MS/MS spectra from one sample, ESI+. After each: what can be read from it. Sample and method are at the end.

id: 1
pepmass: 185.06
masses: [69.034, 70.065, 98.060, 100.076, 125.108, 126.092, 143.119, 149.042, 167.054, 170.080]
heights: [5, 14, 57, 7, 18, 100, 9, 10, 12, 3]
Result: Low-mass fragments fit 70.065 C4H8N+. Formula: undetermined. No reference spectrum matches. It comes off at 5.5 min.

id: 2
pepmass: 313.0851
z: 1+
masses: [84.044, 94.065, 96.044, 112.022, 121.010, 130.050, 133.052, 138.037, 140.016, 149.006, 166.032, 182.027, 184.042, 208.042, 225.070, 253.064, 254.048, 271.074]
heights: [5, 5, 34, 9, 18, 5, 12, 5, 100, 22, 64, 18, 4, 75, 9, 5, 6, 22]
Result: Low-mass fragments fit 96.044 C5H6NO+, 94.065 C6H8N+, 84.044 C4H6NO+. Formula: undetermined. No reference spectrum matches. It comes off at 5.5 min.

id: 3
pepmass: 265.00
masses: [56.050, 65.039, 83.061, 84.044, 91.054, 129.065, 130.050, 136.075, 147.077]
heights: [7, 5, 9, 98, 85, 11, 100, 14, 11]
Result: Low-mass fragments fit 56.050 C3H6N+. Formula: undetermined. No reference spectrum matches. It comes off at 5.5 min.

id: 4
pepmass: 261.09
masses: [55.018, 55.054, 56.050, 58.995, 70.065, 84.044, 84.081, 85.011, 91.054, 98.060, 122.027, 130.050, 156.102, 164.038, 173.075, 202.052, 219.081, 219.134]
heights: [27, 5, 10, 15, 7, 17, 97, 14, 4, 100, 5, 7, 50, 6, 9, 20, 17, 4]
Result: Low-mass fragments fit 156.102 C8H14NO2+, 130.050 C5H8NO3+, 98.060 C5H8NO+, 84.081 C5H10N+, 84.044 C4H6NO+, 70.065 C4H8N+, 56.050 C3H6N+, 55.018 C3H3O+. Commonly read as 84.081 (lysine or pipecolate immonium), 84.044 (glutamate or glutamine fragment), though other structures fit. Formula: undetermined. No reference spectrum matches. It comes off at 5.5 min.

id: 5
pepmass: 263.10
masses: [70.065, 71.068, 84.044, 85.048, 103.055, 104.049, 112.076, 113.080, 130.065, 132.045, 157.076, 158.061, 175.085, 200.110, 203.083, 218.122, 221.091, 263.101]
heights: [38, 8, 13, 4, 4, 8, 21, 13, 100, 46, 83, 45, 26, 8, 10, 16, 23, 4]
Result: Low-mass fragments fit 112.076 C6H10NO+, 104.049 C7H6N+, 84.044 C4H6NO+, 70.065 C4H8N+. Commonly read as 70.065 (proline immonium), though other structures fit. Formula: undetermined. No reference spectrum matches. It comes off at 5.6 min.

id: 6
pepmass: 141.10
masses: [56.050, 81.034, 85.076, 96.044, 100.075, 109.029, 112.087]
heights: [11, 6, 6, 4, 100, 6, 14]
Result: Low-mass fragments fit 112.087 C5H10N3+, 100.075 C5H10NO+, 85.076 C4H9N2+. Formula: undetermined. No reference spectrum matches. It comes off at 5.6 min.

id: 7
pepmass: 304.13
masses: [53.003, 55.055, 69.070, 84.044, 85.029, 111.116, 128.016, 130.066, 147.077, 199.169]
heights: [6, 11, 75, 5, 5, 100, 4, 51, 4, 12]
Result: Low-mass fragments fit 130.066 C9H8N+, 111.116 C8H15+, 69.070 C5H9+, 55.055 C4H7+. Commonly read as 130.066 (indole methylene), though other structures fit. Formula: undetermined. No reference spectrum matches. It comes off at 5.7 min.

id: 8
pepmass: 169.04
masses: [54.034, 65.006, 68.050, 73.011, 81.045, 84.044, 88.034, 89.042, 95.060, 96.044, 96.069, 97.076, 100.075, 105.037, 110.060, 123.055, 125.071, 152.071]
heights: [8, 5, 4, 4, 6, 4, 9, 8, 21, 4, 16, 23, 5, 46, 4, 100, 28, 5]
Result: Low-mass fragments fit 95.060 C5H7N2+. Formula: undetermined. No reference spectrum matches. It comes off at 5.7 min.

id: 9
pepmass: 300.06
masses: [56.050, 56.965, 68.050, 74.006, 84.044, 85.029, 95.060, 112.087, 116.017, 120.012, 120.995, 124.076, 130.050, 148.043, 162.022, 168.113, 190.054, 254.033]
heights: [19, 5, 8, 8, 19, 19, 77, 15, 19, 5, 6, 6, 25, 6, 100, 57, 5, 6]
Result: Low-mass fragments fit 130.050 C5H8NO3+, 112.087 C5H10N3+, 95.060 C5H7N2+, 85.029 C4H5O2+, 84.044 C4H6NO+, 68.050 C4H6N+, 56.050 C3H6N+. Commonly read as 84.044 (glutamate or glutamine fragment), though other structures fit. Formula: undetermined. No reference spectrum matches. It comes off at 5.7 min.

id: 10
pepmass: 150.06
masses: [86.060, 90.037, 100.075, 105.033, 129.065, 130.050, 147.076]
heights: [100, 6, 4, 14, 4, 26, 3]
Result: Low-mass fragments fit 86.060 C4H8NO+. Formula: undetermined. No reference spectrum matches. It comes off at 5.7 min.

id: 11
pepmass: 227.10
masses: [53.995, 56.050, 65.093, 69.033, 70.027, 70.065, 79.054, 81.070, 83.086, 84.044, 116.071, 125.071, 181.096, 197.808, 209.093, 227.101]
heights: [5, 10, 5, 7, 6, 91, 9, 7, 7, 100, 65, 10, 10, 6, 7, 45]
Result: Low-mass fragments fit 116.071 C5H10NO2+, 84.044 C4H6NO+, 70.065 C4H8N+, 69.033 C4H5O+, 56.050 C3H6N+. Commonly read as 84.044 (glutamate or glutamine fragment), 70.065 (proline immonium), though other structures fit. Formula: undetermined. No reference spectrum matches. It comes off at 5.7 min.

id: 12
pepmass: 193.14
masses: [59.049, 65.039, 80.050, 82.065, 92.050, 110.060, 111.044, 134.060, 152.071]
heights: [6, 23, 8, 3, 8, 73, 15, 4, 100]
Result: Formula: undetermined. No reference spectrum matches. It comes off at 5.8 min.

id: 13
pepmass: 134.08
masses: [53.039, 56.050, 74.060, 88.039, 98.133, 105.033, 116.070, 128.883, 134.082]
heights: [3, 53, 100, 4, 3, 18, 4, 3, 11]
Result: Low-mass fragments fit 74.060 C3H8NO+, 56.050 C3H6N+. Formula: undetermined. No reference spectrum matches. It comes off at 5.9 min.

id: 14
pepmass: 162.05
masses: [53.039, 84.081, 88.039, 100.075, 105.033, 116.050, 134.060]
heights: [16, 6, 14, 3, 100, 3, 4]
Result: Low-mass fragments fit 88.039 C3H6NO2+. Formula: undetermined. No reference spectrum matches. It comes off at 5.9 min.

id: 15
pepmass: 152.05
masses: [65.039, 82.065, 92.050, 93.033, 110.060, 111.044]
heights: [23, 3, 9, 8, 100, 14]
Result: Formula: undetermined. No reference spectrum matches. It comes off at 6.0 min.

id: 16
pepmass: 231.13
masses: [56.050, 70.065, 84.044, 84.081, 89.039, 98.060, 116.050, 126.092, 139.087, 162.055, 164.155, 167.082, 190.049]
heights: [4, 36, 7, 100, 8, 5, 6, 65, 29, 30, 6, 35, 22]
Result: Formula: undetermined. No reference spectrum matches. It comes off at 6.0 min.

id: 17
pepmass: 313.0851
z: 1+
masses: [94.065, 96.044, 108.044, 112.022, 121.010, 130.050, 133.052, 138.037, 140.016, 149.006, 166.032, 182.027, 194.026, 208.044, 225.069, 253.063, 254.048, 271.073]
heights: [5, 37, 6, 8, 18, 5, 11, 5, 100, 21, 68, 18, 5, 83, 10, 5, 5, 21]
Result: Low-mass fragments fit 108.044 C6H6NO+, 96.044 C5H6NO+. Formula: undetermined. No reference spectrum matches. It comes off at 6.0 min.

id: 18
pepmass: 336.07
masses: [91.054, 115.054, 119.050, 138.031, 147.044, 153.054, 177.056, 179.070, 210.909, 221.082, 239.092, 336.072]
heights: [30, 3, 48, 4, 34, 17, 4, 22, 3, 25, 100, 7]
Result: Low-mass fragments fit 153.054 C8H9O3+, 91.054 C7H7+. Commonly read as 91.054 (benzyl or tropylium), though other structures fit. Formula: undetermined. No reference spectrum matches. It comes off at 6.1 min.

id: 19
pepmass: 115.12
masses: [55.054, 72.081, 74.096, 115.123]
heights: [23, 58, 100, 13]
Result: Formula: undetermined. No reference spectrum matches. It comes off at 6.1 min.

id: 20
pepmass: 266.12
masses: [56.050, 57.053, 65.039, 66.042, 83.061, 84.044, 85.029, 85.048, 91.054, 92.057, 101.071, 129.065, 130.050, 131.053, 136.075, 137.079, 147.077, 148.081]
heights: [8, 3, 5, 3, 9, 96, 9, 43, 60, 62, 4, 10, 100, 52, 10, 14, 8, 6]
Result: Low-mass fragments fit 136.075 C8H10NO+, 129.065 C5H9N2O2+, 91.054 C7H7+, 85.029 C4H5O2+, 84.044 C4H6NO+, 65.039 C5H5+, 56.050 C3H6N+. Commonly read as 91.054 (benzyl or tropylium), 84.044 (glutamate or glutamine fragment), though other structures fit. Formula: undetermined. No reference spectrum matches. It comes off at 6.2 min.

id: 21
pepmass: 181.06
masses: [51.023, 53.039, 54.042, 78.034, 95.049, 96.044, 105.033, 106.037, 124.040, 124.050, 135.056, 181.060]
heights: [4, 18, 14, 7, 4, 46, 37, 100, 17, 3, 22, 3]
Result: Low-mass fragments fit 124.040 C6H6NO2+, 96.044 C5H6NO+, 78.034 C5H4N+, 53.039 C4H5+. Formula: undetermined. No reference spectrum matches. It comes off at 6.3 min.

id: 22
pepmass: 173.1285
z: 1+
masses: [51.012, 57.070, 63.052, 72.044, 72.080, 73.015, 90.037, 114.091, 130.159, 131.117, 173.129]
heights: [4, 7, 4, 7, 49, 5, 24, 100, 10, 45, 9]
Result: Low-mass fragments fit 131.117 C6H15N2O+, 114.091 C6H12NO+, 72.080 C4H10N+, 72.044 C3H6NO+, 57.070 C4H9+. Formula: undetermined. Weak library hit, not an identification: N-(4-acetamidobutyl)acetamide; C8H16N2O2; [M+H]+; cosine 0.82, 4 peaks. It comes off at 6.3 min.

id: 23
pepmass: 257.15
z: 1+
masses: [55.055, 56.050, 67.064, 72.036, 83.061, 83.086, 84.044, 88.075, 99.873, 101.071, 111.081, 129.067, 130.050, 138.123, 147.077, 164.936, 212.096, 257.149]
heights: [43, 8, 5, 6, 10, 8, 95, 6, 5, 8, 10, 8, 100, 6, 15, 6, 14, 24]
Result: Low-mass fragments fit 147.077 C5H11N2O3+, 130.050 C5H8NO3+, 111.081 C7H11O+, 101.071 C4H9N2O+, 84.044 C4H6NO+, 83.086 C6H11+, 83.061 C4H7N2+, 55.055 C4H7+. Commonly read as 84.044 (glutamate or glutamine fragment), though other structures fit. Formula: undetermined. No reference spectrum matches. It comes off at 6.3 min.

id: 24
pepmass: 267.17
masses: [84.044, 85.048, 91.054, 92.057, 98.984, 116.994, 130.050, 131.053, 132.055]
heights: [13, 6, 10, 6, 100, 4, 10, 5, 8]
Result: Low-mass fragments fit 130.050 C5H8NO3+, 91.054 C7H7+, 84.044 C4H6NO+. Formula: undetermined. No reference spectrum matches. It comes off at 6.4 min.

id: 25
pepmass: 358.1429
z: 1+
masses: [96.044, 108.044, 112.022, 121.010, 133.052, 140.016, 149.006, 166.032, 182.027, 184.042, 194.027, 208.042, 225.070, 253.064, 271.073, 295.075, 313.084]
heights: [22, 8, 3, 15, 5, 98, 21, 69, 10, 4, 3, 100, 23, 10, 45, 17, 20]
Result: Low-mass fragments fit 108.044 C6H6NO+, 96.044 C5H6NO+. Formula: undetermined. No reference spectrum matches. It comes off at 6.4 min.

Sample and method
Organism: Homo sapiens
MS platform: Q Exactive
Study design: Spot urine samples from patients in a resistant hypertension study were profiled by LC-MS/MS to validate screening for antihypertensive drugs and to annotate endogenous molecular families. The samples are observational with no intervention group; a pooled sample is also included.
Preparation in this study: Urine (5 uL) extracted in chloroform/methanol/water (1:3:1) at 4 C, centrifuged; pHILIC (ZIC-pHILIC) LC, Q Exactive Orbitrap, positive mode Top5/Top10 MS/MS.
Sample: smoking: Smoker; extract: chloroform/methanol/water (1:3:1); clinical group: resistant hypertension patients; method: pHILIC, Q Exactive, positive mode MS/MS; material: urine
Title: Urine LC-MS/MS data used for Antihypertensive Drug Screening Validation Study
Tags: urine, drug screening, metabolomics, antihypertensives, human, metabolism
